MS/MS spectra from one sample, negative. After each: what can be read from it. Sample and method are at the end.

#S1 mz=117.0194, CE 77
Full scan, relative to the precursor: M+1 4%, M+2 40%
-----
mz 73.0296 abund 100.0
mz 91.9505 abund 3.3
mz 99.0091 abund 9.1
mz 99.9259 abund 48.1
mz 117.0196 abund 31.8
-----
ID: Tentatively Succinic acid, O=C(O)CCC(=O)O (C4H6O4, [M-H]-). Eluted at 12.4 min.
Possible structures for C4H6O4 [M-H]- (probability): Succinic acid, O=C(O)CCC(=O)O 60%; not listed 40%
Peak formulas, by exact mass: 117.0196 = C4H5O4- (precursor); 99.0091 = C4H3O3- (loss of H2O); 73.0296 = C3H5O2- (loss of CO2)

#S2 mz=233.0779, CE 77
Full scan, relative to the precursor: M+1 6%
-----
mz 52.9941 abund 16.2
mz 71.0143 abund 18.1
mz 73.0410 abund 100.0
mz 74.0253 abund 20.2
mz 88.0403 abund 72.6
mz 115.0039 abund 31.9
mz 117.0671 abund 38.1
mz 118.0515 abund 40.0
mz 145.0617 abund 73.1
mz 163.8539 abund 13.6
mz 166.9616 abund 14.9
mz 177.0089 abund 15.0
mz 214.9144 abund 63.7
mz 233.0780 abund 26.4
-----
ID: Tentatively Thr-Asp, CC(O)C(N)C(=O)NC(CC(=O)O)C(=O)O or a related isomer (C8H14N2O6, [M-H]-). Eluted at 12.4 min.
Possible structures for C8H14N2O6 [M-H]- (probability): Thr-Asp, CC(O)C(N)C(=O)NC(CC(=O)O)C(=O)O 51%; not listed 49%
Peak formulas, by exact mass: 233.0780 = C8H13N2O6- (precursor); 145.0617 = C5H9N2O3- (loss of C3H4O3); 118.0515 = C4H8NO3- (loss of C4H5NO3); 117.0671 = C4H9N2O2- (loss of C4H4O4); 115.0039 = C4H3O4- (loss of C4H10N2O2); 88.0403 = C3H6NO2- (loss of C5H7NO4); 74.0253 = C2H4NO2- (loss of C6H9NO4); 73.0410 = C2H5N2O- (loss of C6H8O5); 71.0143 = C3H3O2- (loss of C5H10N2O4)

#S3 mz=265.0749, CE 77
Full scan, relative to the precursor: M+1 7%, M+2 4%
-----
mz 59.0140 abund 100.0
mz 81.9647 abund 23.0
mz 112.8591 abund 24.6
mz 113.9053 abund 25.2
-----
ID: Ion formula probably C10H17O6S-. A better scan would help confirm this. Eluted at 12.4 min.
Peak formulas, by exact mass: 59.0140 = C2H3O2-

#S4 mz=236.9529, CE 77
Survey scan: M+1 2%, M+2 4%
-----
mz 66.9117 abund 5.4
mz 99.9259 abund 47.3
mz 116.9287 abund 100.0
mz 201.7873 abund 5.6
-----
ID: Likely inorganic or metal-containing ion. A better scan would help confirm this. Eluted at 12.4 min.

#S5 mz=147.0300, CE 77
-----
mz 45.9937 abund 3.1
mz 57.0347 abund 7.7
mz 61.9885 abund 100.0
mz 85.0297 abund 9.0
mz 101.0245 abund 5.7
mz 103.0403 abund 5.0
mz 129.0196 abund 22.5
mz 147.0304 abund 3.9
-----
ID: The ion is C5H7O5-. Much of the strong signal is not assigned to this ion. The spectrum may be mixed. Eluted at 12.4 min.

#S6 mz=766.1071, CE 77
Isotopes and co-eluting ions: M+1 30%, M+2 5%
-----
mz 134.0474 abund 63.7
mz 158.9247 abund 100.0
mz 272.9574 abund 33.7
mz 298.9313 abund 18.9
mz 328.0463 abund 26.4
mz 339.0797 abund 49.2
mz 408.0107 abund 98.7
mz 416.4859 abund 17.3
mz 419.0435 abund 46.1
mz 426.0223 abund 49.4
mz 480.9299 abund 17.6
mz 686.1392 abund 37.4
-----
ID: Tentatively Coenzyme a, CC(C)(COP(=O)(O)OP(=O)(O)OCC1OC(n2cnc3c(N)ncnc32)C(O)C1OP(=O)(O)O)C(O)C(=O)NCCC(=O)NCCS (C21H36N7O16P3S, [M-H]-). Class: Purine nucleotides. Eluted at 12.4 min.
Possible structures for C21H36N7O16P3S [M-H]- (probability): Coenzyme a, CC(C)(COP(=O)(O)OP(=O)(O)OCC1OC(n2cnc3c(N)ncnc32)C(O)C1OP(=O)(O)O)C(O)C(=O)NCCC(=O)NCCS 63%; CC(C)(COP(=O)(O)OP(=O)(O)OCC1OC(n2cnc3c(N)ncnc32)C(OP(=O)(O)O)C1O)C(O)C(=O)NCCC(=O)NCCS 6%; not listed 31%
Peak formulas, by exact mass: 134.0474 = C5H4N5-

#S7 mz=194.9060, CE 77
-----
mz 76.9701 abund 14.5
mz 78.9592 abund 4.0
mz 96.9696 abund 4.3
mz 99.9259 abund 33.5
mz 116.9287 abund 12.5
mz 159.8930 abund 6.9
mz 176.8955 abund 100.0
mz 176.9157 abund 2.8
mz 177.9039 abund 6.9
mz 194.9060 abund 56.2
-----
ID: Likely inorganic or metal-containing ion. Eluted at 12.4 min.

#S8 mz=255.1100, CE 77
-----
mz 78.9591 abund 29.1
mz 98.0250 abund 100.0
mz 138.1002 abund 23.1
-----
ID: Ion formula probably C10H15N4O4-. The spectrum may be mixed. Eluted at 12.4 min.
Peak formulas, by exact mass: 98.0250 = C4H4NO2- (loss of C6H11N3O2)

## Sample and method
Sample origin: Escherichia coli
Mass spectrometer: Thermo Orbitrap Exploris 240
Material: bacterial cell pellet
Time: 2 h
Strain: clinical isolate
Treatment: untreated growth control
This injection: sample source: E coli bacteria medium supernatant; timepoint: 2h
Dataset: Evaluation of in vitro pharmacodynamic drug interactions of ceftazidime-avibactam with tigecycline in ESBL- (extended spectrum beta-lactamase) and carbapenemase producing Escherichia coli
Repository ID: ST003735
